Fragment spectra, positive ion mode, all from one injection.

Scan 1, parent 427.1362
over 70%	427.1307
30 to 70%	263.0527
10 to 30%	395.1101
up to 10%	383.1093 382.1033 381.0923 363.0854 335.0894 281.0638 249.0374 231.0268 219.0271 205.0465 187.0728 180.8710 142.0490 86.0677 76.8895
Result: Mass differences fit CH4O to 395.1101. Formula candidates: C21H24NaO8+, score 0.40. Retention 535 s.

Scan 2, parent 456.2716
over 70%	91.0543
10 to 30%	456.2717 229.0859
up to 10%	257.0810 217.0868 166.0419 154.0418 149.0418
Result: By mass alone: 91.0543 C7H7+. Commonly read as 91.0543 (benzyl or tropylium), though other structures fit. Formula candidates: C20H43NO8P+, score 0.48. Retention 536 s.

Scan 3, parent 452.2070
over 70%	259.0601 [C14H11O5+ (C12H19NO lost)]
30 to 70%	315.1227 [C18H19O5+ from *C(=O)COc1cc2c(c3oc(=O)c(C)c(C)c13)CCC(C)(C)O2] 231.0653 [C13H11O4+] 166.0418 132.0807 [C9H10N+] 120.0808 [C8H10N+]
10 to 30%	434.1957 [C26H28NO5+ (H2O lost)] 406.0844 378.1329 [C22H20NO5+ (C4H10O lost)] 287.1282 [C17H19O4+ from *COc1cc2c(c3oc(=O)c(C)c(C)c13)CCC(C)(C)O2] 225.0545 [C14H9O3+] 219.0653 [C12H11O4+] 154.0419 [C11H6O+•] 118.0651 [C8H8N+] 117.0698 [C9H9+]
up to 10%	275.1284 [C16H19O4+ from *Oc1cc2c(c3oc(=O)c(C)c(C)c13)CCC(C)(C)O2] 274.1194 247.0600 [C13H11O5+] 161.0833 160.0758 [C10H10NO+] 139.0308 131.0730 130.0651 [C9H8N+] 119.0489 [C8H7O+] 118.0776 115.0543 [C9H7+] 105.0697 91.0542 [C7H7+ benzyl/tropylium]
Result: [M+H]+ of C26H29NO6, probably Cc1c(C)c2c(OCC(=O)NCC(O)c3ccccc3)cc3c(c2oc1=O)CCC(C)(C)O3. Retention 537 s.
Chance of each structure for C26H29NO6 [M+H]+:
  Cc1c(C)c2c(OCC(=O)NCC(O)c3ccccc3)cc3c(c2oc1=O)CCC(C)(C)O3: 0.76
  not listed: 0.24

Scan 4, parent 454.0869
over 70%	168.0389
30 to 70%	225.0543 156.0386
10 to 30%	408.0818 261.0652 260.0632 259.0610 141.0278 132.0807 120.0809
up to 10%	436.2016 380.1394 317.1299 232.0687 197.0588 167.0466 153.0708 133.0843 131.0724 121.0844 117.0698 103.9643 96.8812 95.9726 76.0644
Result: Mass differences fit CH2O2 to 408.0818. By mass alone: 132.0807 C9H10N+, 120.0809 C8H10N+, 117.0698 C9H9+. Retention 538 s.

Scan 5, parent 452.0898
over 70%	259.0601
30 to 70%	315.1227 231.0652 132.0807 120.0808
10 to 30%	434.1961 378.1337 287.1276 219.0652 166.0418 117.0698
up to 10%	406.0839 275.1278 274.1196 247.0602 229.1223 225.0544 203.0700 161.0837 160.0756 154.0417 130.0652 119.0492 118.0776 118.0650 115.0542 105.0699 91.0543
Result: By mass alone: 132.0807 C9H10N+, 120.0808 C8H10N+, 118.0650 C8H8N+, 117.0698 C9H9+, 91.0543 C7H7+. Commonly read as 120.0808 (phenylalanine immonium), though other structures fit. Formula candidates: C24H19ClNO6+, score 0.17. Retention 538 s.

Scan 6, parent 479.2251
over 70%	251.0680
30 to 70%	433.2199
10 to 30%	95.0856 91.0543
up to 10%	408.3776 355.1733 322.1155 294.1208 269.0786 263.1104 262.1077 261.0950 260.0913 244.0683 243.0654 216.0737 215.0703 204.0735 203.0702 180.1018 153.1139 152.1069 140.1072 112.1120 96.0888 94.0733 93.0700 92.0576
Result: Mass differences fit CH2O2 to 433.2199. By mass alone: 95.0856 C7H11+, 93.0700 C7H9+, 91.0543 C7H7+. Commonly read as 91.0543 (benzyl or tropylium), though other structures fit. Retention 540 s.

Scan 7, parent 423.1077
over 70%	381.0968 [C21H17O7+ (C2H2O lost)]
30 to 70%	363.0863 [C21H15O6+ (C2H4O2 lost)]
10 to 30%	351.0862 [C20H15O6+ (C3H4O2 lost)] 333.0755 [C20H13O5+ (C3H6O3 lost)] 305.0803 [C19H13O4+ (C4H6O4 lost)]
up to 10%	423.1074 [C23H19O8+ precursor] 337.1066 [C20H17O5+ (C3H2O3 lost)] 335.0907 319.0603 [C19H11O5+ (C4H8O3 lost)] 307.0971 277.0862 [C18H13O3+ (C5H6O5 lost)]
Result: Tentatively Acetyldiphyllin, COc1cc2c(OC(C)=O)c3c(c(-c4ccc5c(c4)OCO5)c2cc1OC)C(=O)OC3 (C23H18O8, [M+H]+). Retention 541 s.
Chance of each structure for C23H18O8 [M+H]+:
  Acetyldiphyllin, COc1cc2c(OC(C)=O)c3c(c(-c4ccc5c(c4)OCO5)c2cc1OC)C(=O)OC3: 0.51
  COc1cc2cc3c(c(-c4cc5c(cc4OC(C)=O)OCO5)c2cc1OC)C(=O)OC3: 0.05
  not listed: 0.44

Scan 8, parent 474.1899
over 70%	269.0808 [C16H13O4+] 227.0703 [C14H11O3+]
10 to 30%	474.1881 [C28H28NO6+ precursor] 241.0861 [C15H13O3+]
Result: Best ion formula, uncertain: C28H28NO6+. Retention 542 s.

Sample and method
Instrument: Q Exactive
Preparation in this study: Natural product library mixture, with and without UV exposure, analysed by LC-MS on a Q Exactive.
Run details: treatment: no UV (control); material: natural products mixture
Title: NIH Natural products mixture exposed to UV light
